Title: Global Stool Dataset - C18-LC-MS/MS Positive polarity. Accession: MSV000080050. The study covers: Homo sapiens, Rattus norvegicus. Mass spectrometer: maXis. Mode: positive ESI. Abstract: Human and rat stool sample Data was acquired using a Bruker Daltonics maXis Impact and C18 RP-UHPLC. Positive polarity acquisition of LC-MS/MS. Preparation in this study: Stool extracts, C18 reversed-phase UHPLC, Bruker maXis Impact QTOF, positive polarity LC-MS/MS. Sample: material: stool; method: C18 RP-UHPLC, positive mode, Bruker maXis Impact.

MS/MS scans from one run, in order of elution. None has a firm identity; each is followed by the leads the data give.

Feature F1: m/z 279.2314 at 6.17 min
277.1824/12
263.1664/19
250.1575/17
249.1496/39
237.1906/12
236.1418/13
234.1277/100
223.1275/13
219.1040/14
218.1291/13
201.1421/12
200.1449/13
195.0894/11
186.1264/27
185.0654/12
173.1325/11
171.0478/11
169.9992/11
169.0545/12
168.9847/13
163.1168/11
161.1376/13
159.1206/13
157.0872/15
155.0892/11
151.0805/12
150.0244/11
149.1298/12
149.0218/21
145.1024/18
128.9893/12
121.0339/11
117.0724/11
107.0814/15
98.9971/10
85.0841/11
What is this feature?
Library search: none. No formula scored well.

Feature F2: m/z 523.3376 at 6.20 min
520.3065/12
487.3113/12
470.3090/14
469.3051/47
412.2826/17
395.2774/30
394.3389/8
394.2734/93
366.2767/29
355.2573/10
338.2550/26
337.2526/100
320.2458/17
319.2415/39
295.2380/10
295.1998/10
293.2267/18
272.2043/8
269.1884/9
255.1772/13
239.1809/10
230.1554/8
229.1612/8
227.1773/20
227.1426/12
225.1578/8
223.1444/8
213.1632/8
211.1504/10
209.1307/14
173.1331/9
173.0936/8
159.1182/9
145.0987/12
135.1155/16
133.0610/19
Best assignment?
The ion is C28H47N2O7+.

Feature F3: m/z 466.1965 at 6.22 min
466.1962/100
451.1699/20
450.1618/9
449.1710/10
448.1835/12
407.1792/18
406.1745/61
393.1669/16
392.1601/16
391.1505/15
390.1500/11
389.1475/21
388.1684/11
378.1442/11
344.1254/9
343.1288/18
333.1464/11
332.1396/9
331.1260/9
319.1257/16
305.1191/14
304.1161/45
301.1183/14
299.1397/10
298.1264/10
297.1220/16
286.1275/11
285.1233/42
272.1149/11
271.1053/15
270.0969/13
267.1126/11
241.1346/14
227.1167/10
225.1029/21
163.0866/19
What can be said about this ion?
Ion formula probably C25H28N3O6+. (p = 0.81).
Peak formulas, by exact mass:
163.0866: C9H11N2O+
225.1029: C14H13N2O+
227.1167: C14H15N2O+
267.1126: C16H15N2O2+
270.0969: C12H16NO6+
271.1053: C12H17NO6+•
272.1149: C15H16N2O3+•
285.1233: C16H17N2O3+
297.1220: C17H17N2O3+
298.1264: C14H20NO6+
299.1397: C17H19N2O3+
301.1183: C16H17N2O4+
304.1161: C16H18NO5+
332.1396: C20H18N3O2+
343.1288: C18H19N2O5+
344.1254: C19H20O6+•
378.1442: C21H20N3O4+
389.1475: C23H21N2O4+
391.1505: C22H21N3O4+•
392.1601: C22H22N3O4+
406.1745: C23H24N3O4+
448.1835: C25H26N3O5+
449.1710: C25H25N2O6+
466.1962: C25H28N3O6+ precursor
Candidates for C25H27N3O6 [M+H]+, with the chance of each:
Uroerythrin, C=CC1=C(C)C(=O)N=C1C=c1[nH]c(=Cc2[nH]c(O)c(C)c2CCC(=O)O)c(CCC(=O)O)c1C, p=0.22
C=CC1=C(C)C(=O)NC1=Cc1[nH]c(C=C2NC(=O)C(C)=C2CCC(=O)O)c(CCC(=O)O)c1C, p=0.11
C=CC1=C(C)C(C=c2[nH]c(=Cc3[nH]c(O)c(C)c3CCC(=O)O)c(CCC(=O)O)c2C)=NC1=O, p=0.07
C=CC1=C(C)C(=Cc2[nH]c(C=C3NC(=O)C(C)=C3CCC(=O)O)c(CCC(=O)O)c2C)NC1=O, p=0.06
C=Cc1c(C=c2[nH]c(=CC3=NC(=O)C(C)=C3CCC(=O)O)c(CCC(=O)O)c2C)[nH]c(O)c1C, p=0.03
other, p=0.51
